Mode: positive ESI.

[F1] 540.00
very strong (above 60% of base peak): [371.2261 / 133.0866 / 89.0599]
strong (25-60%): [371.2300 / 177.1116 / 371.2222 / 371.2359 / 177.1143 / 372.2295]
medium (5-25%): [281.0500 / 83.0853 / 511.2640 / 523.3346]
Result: Small ions: 89.0599 C4H9O2+, 83.0853 C6H11+. Elutes at 16.0 min.

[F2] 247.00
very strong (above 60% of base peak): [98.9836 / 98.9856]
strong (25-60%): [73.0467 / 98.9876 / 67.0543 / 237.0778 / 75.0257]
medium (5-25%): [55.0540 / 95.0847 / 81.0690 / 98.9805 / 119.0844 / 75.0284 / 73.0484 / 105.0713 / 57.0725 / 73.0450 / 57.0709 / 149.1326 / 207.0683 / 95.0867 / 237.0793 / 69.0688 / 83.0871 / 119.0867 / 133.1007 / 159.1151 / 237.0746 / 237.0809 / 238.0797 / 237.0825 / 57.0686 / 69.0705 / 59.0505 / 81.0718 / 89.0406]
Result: Small ions: 67.0543 C5H7+, 55.0540 C4H7+. Elutes at 16.3 min.

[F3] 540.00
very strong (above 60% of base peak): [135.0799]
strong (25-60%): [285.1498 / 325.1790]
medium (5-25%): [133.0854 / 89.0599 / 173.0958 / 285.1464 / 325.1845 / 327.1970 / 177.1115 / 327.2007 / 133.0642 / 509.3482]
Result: Small ions: 173.0958 C12H13O+, 89.0599 C4H9O2+. Elutes at 16.3 min.

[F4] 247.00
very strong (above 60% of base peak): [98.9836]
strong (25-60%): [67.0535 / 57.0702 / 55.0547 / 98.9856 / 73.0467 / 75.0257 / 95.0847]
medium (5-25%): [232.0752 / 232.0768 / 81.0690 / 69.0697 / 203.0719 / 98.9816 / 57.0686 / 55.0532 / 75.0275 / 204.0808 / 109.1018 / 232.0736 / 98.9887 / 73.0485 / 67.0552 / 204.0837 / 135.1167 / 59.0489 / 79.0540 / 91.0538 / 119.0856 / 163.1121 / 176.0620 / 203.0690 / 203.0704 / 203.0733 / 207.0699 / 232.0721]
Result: Small ions: 79.0540 C6H7+, 55.0547 C4H7+. Elutes at 16.4 min.

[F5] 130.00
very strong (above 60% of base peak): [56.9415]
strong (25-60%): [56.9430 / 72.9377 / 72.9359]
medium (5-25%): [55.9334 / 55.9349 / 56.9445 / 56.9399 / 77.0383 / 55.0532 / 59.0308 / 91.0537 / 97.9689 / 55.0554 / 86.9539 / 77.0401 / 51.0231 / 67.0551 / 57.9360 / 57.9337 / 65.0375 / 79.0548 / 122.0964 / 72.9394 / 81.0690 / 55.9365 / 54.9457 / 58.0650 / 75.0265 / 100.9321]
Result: Unassigned. Elutes at 16.9 min.

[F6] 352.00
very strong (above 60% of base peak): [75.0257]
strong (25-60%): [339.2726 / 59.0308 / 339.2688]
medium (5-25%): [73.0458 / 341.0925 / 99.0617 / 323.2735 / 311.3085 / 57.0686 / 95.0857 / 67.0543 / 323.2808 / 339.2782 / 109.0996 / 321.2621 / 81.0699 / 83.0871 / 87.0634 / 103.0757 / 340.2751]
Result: Small ions: 103.0757 C5H11O2+, 95.0857 C7H11+, 81.0699 C6H9+, 67.0543 C5H7+. Elutes at 17.1 min.

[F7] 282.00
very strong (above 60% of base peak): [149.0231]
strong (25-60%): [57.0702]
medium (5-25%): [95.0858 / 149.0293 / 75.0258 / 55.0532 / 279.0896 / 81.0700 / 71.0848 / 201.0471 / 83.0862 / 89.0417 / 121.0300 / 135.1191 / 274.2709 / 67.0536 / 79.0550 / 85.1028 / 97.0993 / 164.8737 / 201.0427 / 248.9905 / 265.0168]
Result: Small ions: 81.0700 C6H9+, 57.0702 C4H9+. Elutes at 17.2 min.

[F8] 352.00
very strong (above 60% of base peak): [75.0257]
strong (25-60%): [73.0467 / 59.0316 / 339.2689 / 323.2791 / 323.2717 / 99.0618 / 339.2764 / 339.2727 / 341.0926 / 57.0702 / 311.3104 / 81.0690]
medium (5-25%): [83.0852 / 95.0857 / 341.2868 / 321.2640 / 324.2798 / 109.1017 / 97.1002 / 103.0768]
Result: Small ions: 109.1017 C8H13+, 95.0857 C7H11+, 83.0852 C6H11+, 57.0702 C4H9+. Elutes at 17.3 min.

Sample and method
Study organism: Water
Preparation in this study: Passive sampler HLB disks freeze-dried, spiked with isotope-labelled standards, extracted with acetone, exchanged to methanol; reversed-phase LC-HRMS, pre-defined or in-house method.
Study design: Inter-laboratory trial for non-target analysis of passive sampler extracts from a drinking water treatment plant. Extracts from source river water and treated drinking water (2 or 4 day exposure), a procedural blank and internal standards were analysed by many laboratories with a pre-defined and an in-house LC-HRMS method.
Method: in-house method, reversed-phase LC-HRMS
Material: drinking water passive sampler extract
